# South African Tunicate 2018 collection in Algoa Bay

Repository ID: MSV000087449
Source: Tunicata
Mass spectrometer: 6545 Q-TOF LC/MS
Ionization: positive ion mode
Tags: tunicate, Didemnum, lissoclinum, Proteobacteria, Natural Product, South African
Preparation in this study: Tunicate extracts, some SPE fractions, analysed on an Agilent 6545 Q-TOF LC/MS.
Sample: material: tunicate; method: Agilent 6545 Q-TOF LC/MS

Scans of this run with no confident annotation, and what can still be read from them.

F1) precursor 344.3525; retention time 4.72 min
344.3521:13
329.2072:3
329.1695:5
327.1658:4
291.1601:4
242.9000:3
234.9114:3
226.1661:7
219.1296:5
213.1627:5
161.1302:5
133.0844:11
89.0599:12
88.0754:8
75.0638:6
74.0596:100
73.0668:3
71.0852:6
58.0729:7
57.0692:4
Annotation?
Ion formula probably C21H46NO2+.
Fragment ions: 57.0692 C4H9+; 71.0852 C5H11+; 74.0596 C3H8NO+; 88.0754 C4H10NO+; 344.3521 C21H46NO2+ precursor

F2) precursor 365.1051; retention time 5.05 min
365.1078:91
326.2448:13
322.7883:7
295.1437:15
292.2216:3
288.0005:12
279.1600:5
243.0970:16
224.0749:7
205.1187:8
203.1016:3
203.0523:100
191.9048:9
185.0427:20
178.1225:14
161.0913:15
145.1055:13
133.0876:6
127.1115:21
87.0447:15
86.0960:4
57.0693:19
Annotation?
Losses from the precursor: C6H10O5 to 203.0523. Low-mass fragments fit 161.0913 C6H13N2O3+, 127.1115 C8H15O+, 57.0693 C4H9+.

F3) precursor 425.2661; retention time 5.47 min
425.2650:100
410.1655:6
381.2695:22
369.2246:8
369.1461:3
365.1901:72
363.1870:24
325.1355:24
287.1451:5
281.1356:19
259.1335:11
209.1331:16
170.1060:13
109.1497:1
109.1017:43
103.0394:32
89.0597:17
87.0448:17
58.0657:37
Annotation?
Ion formula probably C25H38NaO4+. Another ion of the same compound would help confirm this.

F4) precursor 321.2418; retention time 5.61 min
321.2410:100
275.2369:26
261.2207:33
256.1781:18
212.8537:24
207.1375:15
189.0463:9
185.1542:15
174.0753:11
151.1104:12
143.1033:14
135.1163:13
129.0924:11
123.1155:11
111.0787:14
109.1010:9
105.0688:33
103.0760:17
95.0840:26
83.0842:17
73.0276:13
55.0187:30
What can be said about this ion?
C20H33O3+; most likely C20H32O3 as [M+H]+. No structure assigned.
Fragment ions: 55.0187 C3H3O+; 73.0276 C3H5O2+; 103.0760 C5H11O2+; 105.0688 C8H9+; 109.1010 C8H13+; 123.1155 C9H15+; 135.1163 C10H15+; 151.1104 C10H15O+; 207.1375 C13H19O2+; 261.2207 C18H29O+ (loss of C2H4O2); 275.2369 C19H31O+ (loss of CH2O2); 321.2410 C20H33O3+ precursor

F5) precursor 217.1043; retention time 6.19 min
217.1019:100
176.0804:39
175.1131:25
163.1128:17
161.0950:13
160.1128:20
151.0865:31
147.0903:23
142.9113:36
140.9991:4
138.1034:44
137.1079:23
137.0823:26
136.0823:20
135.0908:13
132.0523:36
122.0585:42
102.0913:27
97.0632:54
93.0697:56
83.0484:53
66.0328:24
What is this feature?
Low-mass fragments fit 151.0865 C8H11N2O+, 135.0908 C8H11N2+, 93.0697 C7H9+, 66.0328 C4H4N+.

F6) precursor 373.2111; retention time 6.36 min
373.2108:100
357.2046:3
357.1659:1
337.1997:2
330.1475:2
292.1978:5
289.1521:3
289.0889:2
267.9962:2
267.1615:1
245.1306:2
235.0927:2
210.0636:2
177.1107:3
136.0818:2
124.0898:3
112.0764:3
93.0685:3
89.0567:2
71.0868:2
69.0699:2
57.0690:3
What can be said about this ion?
Low-mass fragments fit 69.0699 C5H9+, 57.0690 C4H9+.

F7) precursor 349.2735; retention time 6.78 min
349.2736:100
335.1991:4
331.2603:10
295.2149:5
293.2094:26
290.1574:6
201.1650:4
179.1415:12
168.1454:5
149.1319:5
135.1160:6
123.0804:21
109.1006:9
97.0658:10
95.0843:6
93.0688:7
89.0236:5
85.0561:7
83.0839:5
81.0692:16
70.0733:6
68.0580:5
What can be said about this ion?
The ion is C22H37O3+.

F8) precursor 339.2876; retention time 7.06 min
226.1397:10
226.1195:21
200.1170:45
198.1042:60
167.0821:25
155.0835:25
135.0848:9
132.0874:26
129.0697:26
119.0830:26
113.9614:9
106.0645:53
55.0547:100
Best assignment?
Ion formula probably C21H39O3+. A better scan would help confirm this. Some main peaks are unassigned, so the spectrum may be mixed.

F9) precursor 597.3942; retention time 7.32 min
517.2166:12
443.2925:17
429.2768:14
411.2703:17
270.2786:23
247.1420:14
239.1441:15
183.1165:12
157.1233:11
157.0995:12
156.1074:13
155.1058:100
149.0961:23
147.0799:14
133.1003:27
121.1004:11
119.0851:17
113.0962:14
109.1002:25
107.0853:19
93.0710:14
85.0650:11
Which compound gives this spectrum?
Ion formula probably C40H53O4+.
Fragment ions: 85.0650 C5H9O+; 107.0853 C8H11+; 109.1002 C8H13+; 113.0962 C7H13O+; 119.0851 C9H11+; 121.1004 C9H13+; 133.1003 C10H13+; 147.0799 C10H11O+; 149.0961 C10H13O+; 155.1058 C9H15O2+; 183.1165 C14H15+; 429.2768 C30H37O2+; 443.2925 C31H39O2+

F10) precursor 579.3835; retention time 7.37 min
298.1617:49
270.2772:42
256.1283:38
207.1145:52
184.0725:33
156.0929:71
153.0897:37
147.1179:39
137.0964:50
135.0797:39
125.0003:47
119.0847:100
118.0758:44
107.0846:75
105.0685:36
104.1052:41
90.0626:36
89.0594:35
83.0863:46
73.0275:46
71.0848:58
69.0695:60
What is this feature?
Low-mass fragments fit 137.0964 C9H13O+, 119.0847 C9H11+, 107.0846 C8H11+, 89.0594 C4H9O2+, 73.0275 C3H5O2+, 71.0848 C5H11+, 69.0695 C5H9+. Commonly read as 89.0594 (polyethylene glycol unit), though other structures fit.

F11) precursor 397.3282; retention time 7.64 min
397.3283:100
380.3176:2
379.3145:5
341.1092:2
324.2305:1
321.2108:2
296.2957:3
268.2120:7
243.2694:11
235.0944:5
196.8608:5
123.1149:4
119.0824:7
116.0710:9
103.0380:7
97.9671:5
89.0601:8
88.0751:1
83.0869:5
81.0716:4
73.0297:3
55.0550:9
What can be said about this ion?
Low-mass fragments fit 116.0710 C5H10NO2+, 103.0380 C4H7O3+, 89.0601 C4H9O2+, 88.0751 C4H10NO+, 55.0550 C4H7+. Commonly read as 89.0601 (polyethylene glycol unit), though other structures fit.

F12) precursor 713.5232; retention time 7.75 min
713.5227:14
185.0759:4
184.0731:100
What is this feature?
Tentatively the lipid SM 34:4;O3 (C39H73N2O7P, [M+H]+).
Fragment ions: 184.0731 C5H15NO4P+; 713.5227 C39H74N2O7P+ precursor

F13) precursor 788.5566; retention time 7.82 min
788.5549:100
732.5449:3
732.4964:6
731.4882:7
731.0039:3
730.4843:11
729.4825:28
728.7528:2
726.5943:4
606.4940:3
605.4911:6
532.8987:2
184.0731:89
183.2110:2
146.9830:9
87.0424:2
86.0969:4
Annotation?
Ion formula probably C44H80NNaO7P+. Class: Glycerophospholipids.
Fragment ions: 86.0969 C5H12N+; 146.9830 C4H4O4P+; 729.4825 C41H71NaO7P+ (loss of C3H9N); 788.5549 C44H80NNaO7P+ precursor

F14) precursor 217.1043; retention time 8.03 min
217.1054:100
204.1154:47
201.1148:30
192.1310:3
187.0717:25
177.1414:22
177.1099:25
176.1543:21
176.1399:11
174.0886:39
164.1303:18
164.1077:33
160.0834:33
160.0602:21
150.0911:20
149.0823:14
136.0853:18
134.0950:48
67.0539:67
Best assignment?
Low-mass fragments fit 150.0911 C9H12NO+, 67.0539 C5H7+.

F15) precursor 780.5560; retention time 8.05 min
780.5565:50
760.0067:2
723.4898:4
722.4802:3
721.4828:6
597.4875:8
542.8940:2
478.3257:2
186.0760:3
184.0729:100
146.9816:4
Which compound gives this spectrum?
Ion formula probably C42H80NNaO8P+. Class: Glycerophospholipids.
Fragment ions: 146.9816 C2H5NaO4P+; 597.4875 C39H65O4+; 780.5565 C42H80NNaO8P+ precursor

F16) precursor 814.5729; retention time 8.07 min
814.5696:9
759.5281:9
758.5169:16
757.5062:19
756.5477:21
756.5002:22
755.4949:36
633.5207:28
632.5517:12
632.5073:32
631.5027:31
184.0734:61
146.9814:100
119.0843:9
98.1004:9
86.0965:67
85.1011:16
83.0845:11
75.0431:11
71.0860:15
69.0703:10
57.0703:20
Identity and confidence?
C46H82NNaO7P+; most likely C46H82NO7P as [M+Na]+. No structure assigned. Class: Glycerophospholipids.
Fragment ions: 57.0703 C4H9+; 69.0703 C5H9+; 71.0860 C5H11+; 75.0431 C3H7O2+; 83.0845 C6H11+; 85.1011 C6H13+; 86.0965 C5H12N+; 119.0843 C9H11+; 146.9814 C2H5NaO4P+; 755.4949 C43H73NaO7P+ (loss of C3H9N); 756.5002 C43H74NaO7P+•; 758.5169 C43H76NaO7P+•; 814.5696 C46H82NNaO7P+ precursor

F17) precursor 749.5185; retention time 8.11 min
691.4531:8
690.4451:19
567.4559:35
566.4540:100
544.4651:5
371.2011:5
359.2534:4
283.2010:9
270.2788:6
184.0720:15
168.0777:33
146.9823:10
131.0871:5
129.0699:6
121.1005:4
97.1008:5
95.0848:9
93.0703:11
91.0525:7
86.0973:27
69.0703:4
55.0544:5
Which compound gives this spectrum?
Ion formula probably C40H75N2NaO7P+. A better scan would help confirm this.
Fragment ions: 55.0544 C4H7+; 93.0703 C7H9+; 95.0848 C7H11+; 97.1008 C7H13+; 121.1005 C9H13+; 129.0699 C10H9+; 146.9823 C2H5NaO4P+; 270.2788 C17H36NO+; 690.4451 C37H66NNaO7P+ (loss of C3H9N)

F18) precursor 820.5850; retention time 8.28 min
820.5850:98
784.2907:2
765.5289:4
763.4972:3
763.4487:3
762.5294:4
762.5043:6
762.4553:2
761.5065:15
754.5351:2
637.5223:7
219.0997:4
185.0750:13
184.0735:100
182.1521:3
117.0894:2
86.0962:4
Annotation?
Ion formula probably C47H83NO8P+.
Fragment ions: 184.0735 C5H15NO4P+; 219.0997 C13H15O3+; 761.5065 C44H74O8P+ (loss of C3H9N); 762.5043 C43H73NO8P+ (loss of C4H10); 820.5850 C47H83NO8P+ precursor

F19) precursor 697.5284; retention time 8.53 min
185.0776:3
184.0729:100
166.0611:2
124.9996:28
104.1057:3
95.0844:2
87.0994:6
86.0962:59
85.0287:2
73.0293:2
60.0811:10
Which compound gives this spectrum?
C39H74N2O6P+; most likely C39H73N2O6P as [M+H]+. No structure assigned.
Fragment ions: 60.0811 C3H10N+; 86.0962 C5H12N+; 124.9996 C2H6O4P+; 184.0729 C5H15NO4P+

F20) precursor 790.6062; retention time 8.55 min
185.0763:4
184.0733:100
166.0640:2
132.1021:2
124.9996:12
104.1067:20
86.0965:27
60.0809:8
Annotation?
Low-mass fragments fit 104.1067 C5H14NO+, 86.0965 C5H12N+, 60.0809 C3H10N+. Commonly read as 104.1067 (choline), though other structures fit.

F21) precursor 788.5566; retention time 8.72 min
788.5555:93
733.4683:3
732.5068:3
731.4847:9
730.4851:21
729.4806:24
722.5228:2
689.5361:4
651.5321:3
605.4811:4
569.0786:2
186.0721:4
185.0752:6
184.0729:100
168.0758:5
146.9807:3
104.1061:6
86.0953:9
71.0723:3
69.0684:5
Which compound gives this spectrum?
Ion formula probably C44H80NNaO7P+. Class: Glycerophospholipids.
Fragment ions: 86.0953 C5H12N+; 104.1061 C5H14NO+; 729.4806 C41H71NaO7P+ (loss of C3H9N); 730.4851 C41H72NaO7P+•; 788.5555 C44H80NNaO7P+ precursor

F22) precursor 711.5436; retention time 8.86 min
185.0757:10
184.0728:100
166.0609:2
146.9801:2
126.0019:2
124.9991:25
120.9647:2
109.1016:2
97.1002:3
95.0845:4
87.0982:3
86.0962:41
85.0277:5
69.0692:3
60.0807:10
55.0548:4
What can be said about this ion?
Tentatively the lipid SM 35:4;O2 (C40H75N2O6P, [M+H]+). A better scan would help confirm this.
Fragment ions: 60.0807 C3H10N+; 85.0277 C4H5O2+; 86.0962 C5H12N+; 95.0845 C7H11+; 124.9991 C2H6O4P+; 184.0728 C5H15NO4P+
